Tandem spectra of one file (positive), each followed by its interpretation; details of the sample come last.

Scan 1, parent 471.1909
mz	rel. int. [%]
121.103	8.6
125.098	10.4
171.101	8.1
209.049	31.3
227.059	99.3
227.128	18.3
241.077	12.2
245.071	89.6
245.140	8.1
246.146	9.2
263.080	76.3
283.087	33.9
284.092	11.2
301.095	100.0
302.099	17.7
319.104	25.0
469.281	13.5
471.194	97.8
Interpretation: Low-mass fragments fit 125.098 C8H13O+, 121.103 C9H13+. It comes off at 4.8 min.

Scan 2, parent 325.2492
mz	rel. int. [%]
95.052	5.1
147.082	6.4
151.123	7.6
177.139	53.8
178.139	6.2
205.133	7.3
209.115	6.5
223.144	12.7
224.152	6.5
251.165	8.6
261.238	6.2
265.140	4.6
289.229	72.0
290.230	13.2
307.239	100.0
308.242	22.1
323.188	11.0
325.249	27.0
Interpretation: C18H33N2O3+; most likely C18H32N2O3 as [M+H]+. No structure assigned. Confidence 0.87. It comes off at 4.0 min.
Peaks:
147.082: C10H11O+
151.123: C9H15N2+
177.139: C11H17N2+
209.115: C12H17O3+
223.144: C12H19N2O2+
251.165: C15H23O3+ (loss of C3H10N2)
289.229: C18H29N2O+ (loss of 2 H2O)
307.239: C18H31N2O2+ (loss of H2O)
325.249: precursor

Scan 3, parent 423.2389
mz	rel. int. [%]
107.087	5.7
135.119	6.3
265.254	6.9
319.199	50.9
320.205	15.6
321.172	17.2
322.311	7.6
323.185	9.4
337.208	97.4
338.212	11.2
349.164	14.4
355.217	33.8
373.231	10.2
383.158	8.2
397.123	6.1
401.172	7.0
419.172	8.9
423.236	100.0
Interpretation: Low-mass fragments fit 135.119 C10H15+, 107.087 C8H11+. It comes off at 6.7 min.

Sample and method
Species: Homo sapiens
Mass spectrometer: maXis
Preparation in this study: Swabs extracted in 90% ethanol; samples injected in 50% MeOH with 1 uM sulfadimethoxine; C18 reversed-phase UHPLC on a Bruker maXis Impact, positive mode MS/MS.
Study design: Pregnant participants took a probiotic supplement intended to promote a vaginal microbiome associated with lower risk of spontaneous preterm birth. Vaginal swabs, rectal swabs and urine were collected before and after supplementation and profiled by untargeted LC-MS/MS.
Treatment: before probiotic supplement
Material: rectal swab
Clinical group: pregnant
Method: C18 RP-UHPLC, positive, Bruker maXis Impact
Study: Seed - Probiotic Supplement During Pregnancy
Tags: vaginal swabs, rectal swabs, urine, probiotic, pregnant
